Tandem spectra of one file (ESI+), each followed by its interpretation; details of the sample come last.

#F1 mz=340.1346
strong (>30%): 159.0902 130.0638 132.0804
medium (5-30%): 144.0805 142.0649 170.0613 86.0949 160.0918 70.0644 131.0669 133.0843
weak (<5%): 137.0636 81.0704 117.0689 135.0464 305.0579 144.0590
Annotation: Tentative composition C18H18N3O4+. A better scan would help confirm this. Estimated probability 0.59. Elutes at 3.2 min.
Structure candidates for C18H17N3O4 [M+H]+, most likely first: 0.12 NC(Cc1c[nH]c2ccccc12)C(=O)Nc1ccc(O)c(C(=O)O)c1 (in silico); 0.88 something else

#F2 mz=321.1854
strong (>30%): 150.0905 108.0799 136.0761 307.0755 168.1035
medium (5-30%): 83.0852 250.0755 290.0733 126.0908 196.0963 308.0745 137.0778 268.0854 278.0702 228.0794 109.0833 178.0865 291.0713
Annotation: C17H25N2O4+; most likely C17H24N2O4 as [M+H]+. No structure assigned. A better scan would help confirm this. Estimated probability 0.71. Elutes at 4.0 min.

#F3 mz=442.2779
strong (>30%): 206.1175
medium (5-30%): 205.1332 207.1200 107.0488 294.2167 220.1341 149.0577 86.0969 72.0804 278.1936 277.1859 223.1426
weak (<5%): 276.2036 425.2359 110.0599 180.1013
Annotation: Assigned ions: 220.1341 C13H18NO2+, 206.1175 C12H16NO2+, 205.1332 C12H17N2O+, 107.0488 C7H7O+. C25H36N3O4+; most likely C25H35N3O4 as [M+H]+. No structure assigned. Likely class: Phenols. Estimated probability 0.84. Elutes at 3.1 min.
Structure candidates for C25H35N3O4 [M+H]+, most likely first: 0.11 NCCCCN(CCCNC(=O)CCc1ccc(O)cc1)C(=O)CCc1ccc(O)cc1 (in silico); 0.05 O=C(CCc1ccc(O)cc1)NCCCCNCCCNC(=O)CCc1ccc(O)cc1 (in silico); 0.84 something else

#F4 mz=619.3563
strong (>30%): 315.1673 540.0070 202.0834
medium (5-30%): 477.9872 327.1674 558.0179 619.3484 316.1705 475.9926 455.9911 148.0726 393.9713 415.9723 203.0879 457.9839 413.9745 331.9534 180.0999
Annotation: [M+Na]+ of C33H48N4O6; best candidate, uncertain: Stercobilinogen, CCC1C(=O)NC(Cc2[nH]c(Cc3[nH]c(CC4NC(=O)C(C)C4CC)c(C)c3CCC(=O)O)c(CCC(=O)O)c2C)C1C. A better scan would help confirm this. Estimated probability 0.69. Elutes at 5.4 min.
Structure candidates for C33H48N4O6 [M+Na]+, most likely first: 0.69 Stercobilinogen, CCC1C(=O)NC(Cc2[nH]c(Cc3[nH]c(CC4NC(=O)C(C)C4CC)c(C)c3CCC(=O)O)c(CCC(=O)O)c2C)C1C; 0.31 something else

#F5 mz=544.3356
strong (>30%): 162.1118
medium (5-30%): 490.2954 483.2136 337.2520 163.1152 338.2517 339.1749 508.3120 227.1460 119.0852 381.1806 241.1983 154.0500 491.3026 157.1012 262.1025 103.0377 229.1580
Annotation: Mass differences fit 3 H2O to 490.2954. C31H46NO7+; most likely C31H45NO7 as [M+H]+. No structure assigned. A better scan would help confirm this. Estimated probability 0.76. Elutes at 5.1 min.
Structure candidates for C31H45NO7 [M+H]+, most likely first: 0.13 CC(CCC(=O)Nc1ccc(O)c(C(=O)O)c1)C1CCC2C3C(O)CC4CC(O)CCC4(C)C3CC(O)C12C (in silico); 0.87 something else

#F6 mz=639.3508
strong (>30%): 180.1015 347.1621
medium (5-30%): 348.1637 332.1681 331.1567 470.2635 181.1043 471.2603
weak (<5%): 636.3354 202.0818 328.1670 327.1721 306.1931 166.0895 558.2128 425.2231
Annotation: Fragment formulas: 332.1681 C15H26NO7+, 180.1015 C10H14NO2+. C34H47N4O8+; most likely C34H46N4O8 as [M+H]+. No structure assigned. Estimated probability 0.75. Elutes at 4.7 min.

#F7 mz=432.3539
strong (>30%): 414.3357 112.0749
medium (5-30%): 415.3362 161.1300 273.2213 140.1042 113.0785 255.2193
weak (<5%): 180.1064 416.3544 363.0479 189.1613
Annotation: Mass differences fit H2O to 414.3357. [M+H]+ of C27H45NO3; a weak lead is CC1CNC2C(C)C3C(CC4C5CCC6CC(O)CCC6(C)C5CCC43C)OC2(O)C1 or something close to it. Likely class: Steroids and steroid derivatives. Estimated probability 0.51. Elutes at 4.5 min.
Structure candidates for C27H45NO3 [M+H]+, most likely first: 0.35 CC1CNC2C(C)C3C(CC4C5CCC6CC(O)CCC6(C)C5CCC43C)OC2(O)C1; 0.06 CC1CNC2(CC1O)OC1CC3C4CCC5CC(O)CCC5(C)C4CCC3(C)C1C2C; 0.03 Peimine, CC1CCC2N(C1)CC1C3CC4C(CC(O)C5CC(O)CCC54C)C3CCC1C2(C)O; 0.56 something else

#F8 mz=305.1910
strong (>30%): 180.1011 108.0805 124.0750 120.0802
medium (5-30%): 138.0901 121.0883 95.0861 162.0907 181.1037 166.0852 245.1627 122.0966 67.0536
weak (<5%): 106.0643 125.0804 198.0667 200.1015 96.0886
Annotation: Main product ions: 180.1011 C10H14NO2+, 108.0805 C7H10N+. Tentative composition C17H25N2O3+. Estimated probability 0.66. Elutes at 3.7 min.

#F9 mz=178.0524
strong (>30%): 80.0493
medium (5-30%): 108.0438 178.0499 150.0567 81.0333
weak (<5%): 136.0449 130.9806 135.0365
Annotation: C9H8NO3+; most likely C9H7NO3 as [M+H]+. No structure assigned. Estimated probability 0.88. Elutes at 1.7 min.
Structure candidates, most likely first: 0.17 N-Acetyl Mesalazine, CC(=O)Nc1ccc(O)c(C(=O)O)c1 as [M+H-H2O]+; 0.06 4-acetamidosalicylic acid, CC(=O)Nc1ccc(C(=O)O)c(O)c1 as [M+H-H2O]+; 0.04 4-(furan-2-ylmethylidene)-2-methyl-1,3-oxazol-5-one, CC1=NC(=Cc2ccco2)C(=O)O1 as [M+H]+; 0.04 4-(furan-3-ylmethylidene)-2-methyl-1,3-oxazol-5-one, CC1=NC(=Cc2ccoc2)C(=O)O1 as [M+H]+; 0.69 something else

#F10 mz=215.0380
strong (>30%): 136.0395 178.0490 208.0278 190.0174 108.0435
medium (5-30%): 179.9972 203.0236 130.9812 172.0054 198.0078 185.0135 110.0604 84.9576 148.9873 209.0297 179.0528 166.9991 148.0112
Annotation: Reads as calcium adduct ion (CaC8H14NOCl+). Estimated probability 0.61. Elutes at 1.7 min.

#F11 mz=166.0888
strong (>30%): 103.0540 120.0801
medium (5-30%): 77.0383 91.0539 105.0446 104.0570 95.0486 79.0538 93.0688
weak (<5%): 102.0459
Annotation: Fragment formulas: 120.0801 C8H10N+, 103.0540 C8H7+, 95.0486 C6H7O+, 91.0539 C7H7+, 79.0538 C6H7+, 77.0383 C6H5+. [M+H]+ of C9H11NO2; a weak lead is Phenylalanine, NC(Cc1ccccc1)C(=O)O or something close to it. Estimated probability 0.52. Elutes at 0.5 min.
Structure candidates for C9H11NO2 [M+H]+, most likely first: 0.35 Phenylalanine, NC(Cc1ccccc1)C(=O)O; 0.65 something else

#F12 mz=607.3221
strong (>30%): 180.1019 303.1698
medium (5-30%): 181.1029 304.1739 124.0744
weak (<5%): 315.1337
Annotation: Tentative composition C33H43N4O7+. Likely class: Tetrapyrroles and derivatives. Estimated probability 0.89. Elutes at 4.4 min.

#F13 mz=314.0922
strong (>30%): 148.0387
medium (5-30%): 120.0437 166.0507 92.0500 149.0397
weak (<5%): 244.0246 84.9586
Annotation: C13H16NO8+; most likely C13H15NO8 as [M+H]+. No structure assigned. A better scan would help confirm this. Estimated probability 0.84. Elutes at 2.8 min.

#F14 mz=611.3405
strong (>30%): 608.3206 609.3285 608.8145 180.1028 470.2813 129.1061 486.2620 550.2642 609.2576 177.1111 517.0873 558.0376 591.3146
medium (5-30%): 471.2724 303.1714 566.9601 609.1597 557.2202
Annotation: Tentative composition C33H47N4O7+. A better scan would help confirm this. Elutes at 3.8 min.

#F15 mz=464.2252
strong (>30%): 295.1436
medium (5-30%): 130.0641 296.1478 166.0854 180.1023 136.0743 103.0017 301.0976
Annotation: C26H30N3O5+; most likely C26H29N3O5 as [M+H]+. No structure assigned. Estimated probability 0.74. Elutes at 4.6 min.
Structure candidates for C26H29N3O5 [M+H]+, most likely first: 0.07 Cc1c(O)[nH]c(Cc2[nH]c(Cc3c[nH]c4ccccc34)c(C)c2CCC(=O)O)c1CCC(=O)O (in silico); 0.06 Cc1c(O)[nH]c(Cc2[nH]c(Cc3cc4ccccc4[nH]3)c(C)c2CCC(=O)O)c1CCC(=O)O (in silico); 0.87 something else

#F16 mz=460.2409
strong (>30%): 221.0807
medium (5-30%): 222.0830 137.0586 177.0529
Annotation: Tentative composition C25H34NO7+. Estimated probability 0.66. Elutes at 3.5 min.
Structure candidates for C25H34NO7 [M]+, most likely first: 0.11 COc1cc(CC(CO)Oc2ccc(C=CC(=O)OCC[N+](C)(C)C)cc2OC)ccc1O (in silico); 0.89 something else

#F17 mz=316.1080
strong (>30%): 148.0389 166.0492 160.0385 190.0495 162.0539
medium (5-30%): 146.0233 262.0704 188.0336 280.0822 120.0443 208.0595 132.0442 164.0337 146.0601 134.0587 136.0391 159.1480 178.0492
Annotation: Reads as calcium adduct ion (CaC12H22NO6+). Estimated probability 0.64. Elutes at 0.3 min.

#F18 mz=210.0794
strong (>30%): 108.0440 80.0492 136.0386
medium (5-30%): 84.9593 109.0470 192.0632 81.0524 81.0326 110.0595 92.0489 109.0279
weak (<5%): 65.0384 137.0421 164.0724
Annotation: C10H12NO4+; most likely C10H11NO4 as [M+H]+. No structure assigned. A better scan would help confirm this. Estimated probability 0.84. Elutes at 2.8 min.
Structure candidates for C10H11NO4 [M+H]+, most likely first: 0.48 2-hydroxy-5-(propanoylamino)benzoic acid, CCC(=O)Nc1ccc(O)c(C(=O)O)c1; 0.52 something else

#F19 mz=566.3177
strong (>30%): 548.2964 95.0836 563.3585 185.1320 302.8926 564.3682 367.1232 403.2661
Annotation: Mass differences fit H2O to 548.2964. C31H45NNaO7+; most likely C31H45NO7 as [M+Na]+. No structure assigned. A better scan would help confirm this. Estimated probability 0.77. Elutes at 5.4 min.
Structure candidates for C31H45NO7 [M+Na]+, most likely first: 0.12 CC(CCC(=O)Nc1ccc(O)c(C(=O)O)c1)C1CCC2C3C(O)CC4CC(O)CCC4(C)C3CC(O)C12C (in silico); 0.88 something else

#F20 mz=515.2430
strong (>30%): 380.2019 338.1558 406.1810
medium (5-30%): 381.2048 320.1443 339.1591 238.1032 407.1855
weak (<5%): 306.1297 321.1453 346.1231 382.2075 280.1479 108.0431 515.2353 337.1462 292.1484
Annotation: C31H32FN2O4+; most likely C31H31FN2O4 as [M+H]+. No structure assigned. Estimated probability 0.85. Elutes at 5.7 min.
Structure candidates for C31H31FN2O4 [M+H]+, most likely first: 0.16 CC(C)c1c(C(=O)Nc2ccc(O)cc2)c(-c2ccccc2)c(-c2ccc(F)cc2)n1CCCCC(=O)O (in silico); 0.84 something else

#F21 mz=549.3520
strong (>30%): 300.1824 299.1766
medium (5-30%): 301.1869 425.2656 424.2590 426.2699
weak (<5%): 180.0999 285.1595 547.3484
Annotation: C32H45N4O4+; most likely C32H44N4O4 as [M+H]+. No structure assigned. Likely class: Tetrapyrroles and derivatives. A better scan would help confirm this. Estimated probability 0.82. Elutes at 4.6 min.

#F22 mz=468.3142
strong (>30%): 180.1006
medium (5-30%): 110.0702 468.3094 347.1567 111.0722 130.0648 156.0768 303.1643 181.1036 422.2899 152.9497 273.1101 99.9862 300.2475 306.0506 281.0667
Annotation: Tentative composition C24H42N3O6+. A better scan would help confirm this. Estimated probability 0.72. Elutes at 4.1 min.

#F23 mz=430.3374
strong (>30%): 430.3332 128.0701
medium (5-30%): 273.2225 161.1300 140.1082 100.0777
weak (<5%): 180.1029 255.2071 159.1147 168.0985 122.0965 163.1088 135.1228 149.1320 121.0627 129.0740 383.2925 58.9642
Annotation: Composition C27H44NO3+; not identified further. A better scan would help confirm this. Estimated probability 0.90. Elutes at 4.2 min.

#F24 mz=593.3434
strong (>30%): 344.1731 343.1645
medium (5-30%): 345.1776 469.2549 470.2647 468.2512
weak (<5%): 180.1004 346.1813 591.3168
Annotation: Fragments: 469.2549 C28H37O6+, 344.1731 C22H22N3O+. C33H45N4O6+; most likely C33H44N4O6 as [M+H]+. No structure assigned. Likely class: Tetrapyrroles and derivatives. Estimated probability 0.73. Elutes at 4.1 min.
Structure candidates for C33H44N4O6 [M+H]+, most likely first: 0.16 CCC1=C(C)C(Cc2[nH]c(C=C3N=C(CC4NC(=O)C(C)C4CC)C(C)=C3CCC(=O)O)c(CCC(=O)O)c2C)NC1=O (in silico); 0.84 something else

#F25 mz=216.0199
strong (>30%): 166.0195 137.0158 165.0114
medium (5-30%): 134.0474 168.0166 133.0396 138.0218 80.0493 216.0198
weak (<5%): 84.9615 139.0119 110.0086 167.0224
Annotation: Reads as calcium adduct ion (CaC9H8N2O2+). Estimated probability 0.63. Elutes at 3.8 min.

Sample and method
Species: Homo sapiens
Instrument: maXis
Preparation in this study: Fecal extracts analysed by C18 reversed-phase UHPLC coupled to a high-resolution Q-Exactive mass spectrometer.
Sample metadata: clinical group: Crohn's disease; material: feces
Dataset: IBD Severity Part 2 Human Samples
MassIVE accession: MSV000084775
